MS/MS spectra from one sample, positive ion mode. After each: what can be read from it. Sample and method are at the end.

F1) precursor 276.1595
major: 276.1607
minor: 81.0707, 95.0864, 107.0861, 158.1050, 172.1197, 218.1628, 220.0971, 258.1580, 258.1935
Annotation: Composition C16H22NO3+; not identified further. Another ion of the same compound would help confirm this. It comes off at 10.1 min.

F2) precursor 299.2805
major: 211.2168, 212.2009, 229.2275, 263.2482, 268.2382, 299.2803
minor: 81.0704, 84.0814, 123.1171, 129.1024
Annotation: Neutral losses: CH5N to 268.2382. Small ions: 129.1024 C6H13N2O+, 84.0814 C5H10N+, 81.0704 C6H9+. Commonly read as 84.0814 (lysine or pipecolate immonium), though other structures fit. It comes off at 6.9 min.

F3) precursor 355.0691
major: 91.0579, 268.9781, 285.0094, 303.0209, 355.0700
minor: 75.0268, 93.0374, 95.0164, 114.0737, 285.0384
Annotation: Reads as siloxane background ion. Confidence 0.95. It comes off at 11.6 min.

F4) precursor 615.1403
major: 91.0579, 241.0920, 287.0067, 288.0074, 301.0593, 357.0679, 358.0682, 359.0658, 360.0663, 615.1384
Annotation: Unassigned. It comes off at 11.6 min.

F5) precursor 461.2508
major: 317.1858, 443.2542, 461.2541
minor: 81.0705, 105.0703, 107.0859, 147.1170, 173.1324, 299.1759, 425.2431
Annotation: Small ions: 147.1170 C11H15+, 107.0859 C8H11+, 105.0703 C8H9+, 81.0705 C6H9+. It comes off at 8.8 min.

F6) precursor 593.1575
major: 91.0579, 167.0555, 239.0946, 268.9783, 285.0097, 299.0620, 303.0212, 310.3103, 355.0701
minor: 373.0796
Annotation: Reads as siloxane background ion. Confidence 0.95. It comes off at 11.6 min.

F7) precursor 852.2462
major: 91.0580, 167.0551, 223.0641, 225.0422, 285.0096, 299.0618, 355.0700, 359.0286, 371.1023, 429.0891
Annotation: Reads as siloxane background ion. Confidence 0.95. It comes off at 11.4 min.

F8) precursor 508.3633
major: 508.3651 [precursor]
minor: 81.0706 [C6H9+], 95.0863 [C7H11+], 105.0705 [C8H9+], 107.0861 [C8H11+], 109.0653 [C7H9O+], 119.0858 [C9H11+], 121.1016 [C9H13+], 133.1013, 473.2647
Annotation: Composition C29H50NO6+; not identified further. A better scan would help confirm this. Confidence 0.92. It comes off at 8.6 min.

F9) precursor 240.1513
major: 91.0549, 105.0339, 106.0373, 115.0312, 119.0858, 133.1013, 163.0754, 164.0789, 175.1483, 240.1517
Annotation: Small ions: 119.0858 C9H11+, 91.0549 C7H7+. Commonly read as 91.0549 (benzyl or tropylium), though other structures fit. It comes off at 7.5 min.

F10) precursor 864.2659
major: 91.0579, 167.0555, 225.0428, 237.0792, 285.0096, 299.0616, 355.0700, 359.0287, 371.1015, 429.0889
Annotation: Reads as siloxane background ion. Confidence 0.95. It comes off at 12.7 min.

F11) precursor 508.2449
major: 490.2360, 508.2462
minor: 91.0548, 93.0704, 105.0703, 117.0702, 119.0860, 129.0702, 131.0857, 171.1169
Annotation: Formula candidates: C28H34N3O6+ (score 0.18, explains 79%). Neutral losses: H2O to 490.2360. Small ions: 131.0857 C10H11+, 129.0702 C10H9+, 119.0860 C9H11+, 117.0702 C9H9+, 105.0703 C8H9+, 93.0704 C7H9+, 91.0548 C7H7+. It comes off at 7.2 min.

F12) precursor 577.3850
major: 559.3786, 577.3851 [precursor]
minor: 81.0705 [C6H9+], 95.0496 [C6H7O+], 95.0861 [C7H11+], 105.0705 [C8H9+], 107.0858 [C8H11+], 147.0810 [C10H11O+], 149.0962 [C10H13O+], 170.1545 [C10H20NO+]
Annotation: Tentative composition C32H53N2O7+. Another ion of the same compound would help confirm this. Confidence 0.66. It comes off at 8.0 min.

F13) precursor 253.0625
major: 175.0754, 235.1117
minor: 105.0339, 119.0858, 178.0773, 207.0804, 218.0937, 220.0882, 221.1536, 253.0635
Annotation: Tentative composition C13H14ClO3+. A better scan would help confirm this. It comes off at 9.8 min.

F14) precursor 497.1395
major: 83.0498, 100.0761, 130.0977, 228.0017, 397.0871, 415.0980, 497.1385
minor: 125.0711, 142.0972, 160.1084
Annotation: Small ions: 160.1084 C6H14N3O2+, 130.0977 C5H12N3O+, 125.0711 C6H9N2O+, 100.0761 C5H10NO+, 83.0498 C5H7O+. It comes off at 7.6 min.

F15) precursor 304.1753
major: 113.0600 [C6H9O2+]
minor: 231.1383, 241.1202, 258.1570, 263.1257, 269.1132, 269.1538, 286.1508, 287.1245, 287.1646
Annotation: Tentative composition C14H26NO6+. Confidence 0.57. It comes off at 8.6 min.

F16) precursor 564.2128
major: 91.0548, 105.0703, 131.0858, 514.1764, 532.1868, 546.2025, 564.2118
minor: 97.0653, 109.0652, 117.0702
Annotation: Small ions: 131.0858 C10H11+, 117.0702 C9H9+, 109.0652 C7H9O+, 105.0703 C8H9+, 97.0653 C6H9O+, 91.0548 C7H7+. Commonly read as 91.0548 (benzyl or tropylium), though other structures fit. It comes off at 6.7 min.

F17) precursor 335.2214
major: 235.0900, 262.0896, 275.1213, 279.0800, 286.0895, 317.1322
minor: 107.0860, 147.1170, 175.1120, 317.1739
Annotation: Likely formula C20H30O4 ([M+H]+, ion C20H31O4+). Some main peaks are unassigned, so the spectrum may be mixed. It comes off at 9.2 min.

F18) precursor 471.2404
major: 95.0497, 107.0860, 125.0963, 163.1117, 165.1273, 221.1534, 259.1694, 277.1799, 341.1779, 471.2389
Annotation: Small ions: 125.0963 C8H13O+, 107.0860 C8H11+, 95.0497 C6H7O+. It comes off at 8.0 min.

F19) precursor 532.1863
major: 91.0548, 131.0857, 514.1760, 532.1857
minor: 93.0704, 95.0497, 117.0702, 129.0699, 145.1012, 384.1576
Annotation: Formula candidates: C25H36Cl2NO7+ (score 0.11, explains 90%); C29H32ClNNaO5+ (score 0.09, explains 90%). Small ions: 131.0857 C10H11+, 129.0699 C10H9+, 117.0702 C9H9+, 93.0704 C7H9+, 91.0548 C7H7+. Commonly read as 91.0548 (benzyl or tropylium), though other structures fit. It comes off at 7.3 min.

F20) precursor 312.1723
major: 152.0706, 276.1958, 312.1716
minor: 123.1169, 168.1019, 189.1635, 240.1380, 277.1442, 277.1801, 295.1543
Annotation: Neutral losses: HCl to 276.1958. Small ions: 152.0706 C8H10NO2+, 123.1169 C9H15+. It comes off at 8.9 min.

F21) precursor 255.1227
major: 95.0862 [C7H11+], 115.0393 [C5H7O3+], 121.1014 [C9H13+], 159.1170 [C12H15+], 171.1171, 195.1177, 209.1332, 213.1277, 223.0964 [C12H15O4+], 237.1297
Annotation: Likely formula C13H18O5 ([M+H]+, ion C13H19O5+). Confidence 0.83. It comes off at 9.8 min.

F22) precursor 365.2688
major: 347.2576, 365.2689 [precursor]
minor: 119.0859 [C9H11+], 135.0804 [C9H11O+], 145.1012, 287.1645, 301.1805, 329.1747, 330.1779, 347.1876
Annotation: Composition C22H37O4+; not identified further. Confidence 0.98. It comes off at 8.5 min.
Ranked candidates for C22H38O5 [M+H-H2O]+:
- misoprostol, CCCCC(C)(O)CC=CC1C(O)CC(=O)C1CCCCCCC(=O)OC: 0.16
- other: 0.84

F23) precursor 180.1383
major: 124.0759 [C7H10NO+], 180.1382 [precursor]
minor: 97.9917, 112.0511, 116.0019, 134.1044, 137.0838 [C8H11NO+•], 138.0910 [C8H12NO+], 152.0708, 152.1062
Annotation: Composition C11H18NO+; not identified further. A better scan would help confirm this. Confidence 0.98. It comes off at 8.7 min.

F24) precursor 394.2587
major: 121.1015 [C9H13+], 131.0856 [C10H11+], 133.1012, 147.1169 [C11H15+], 149.0963 [C10H13O+], 299.2006 [C20H27O2+], 317.2104, 359.1848, 376.2497 [C22H34NO4+], 377.1955
Annotation: Composition C22H36NO5+; not identified further. Confidence 1.00. It comes off at 9.5 min.

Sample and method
Source given for the study: environmental samples
MS platform: Q Exactive
Study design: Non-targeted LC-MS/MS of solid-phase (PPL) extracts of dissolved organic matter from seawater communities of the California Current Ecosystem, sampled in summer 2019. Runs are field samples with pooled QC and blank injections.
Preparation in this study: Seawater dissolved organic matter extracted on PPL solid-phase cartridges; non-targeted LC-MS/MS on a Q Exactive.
Extract: PPL solid-phase extraction
Setting: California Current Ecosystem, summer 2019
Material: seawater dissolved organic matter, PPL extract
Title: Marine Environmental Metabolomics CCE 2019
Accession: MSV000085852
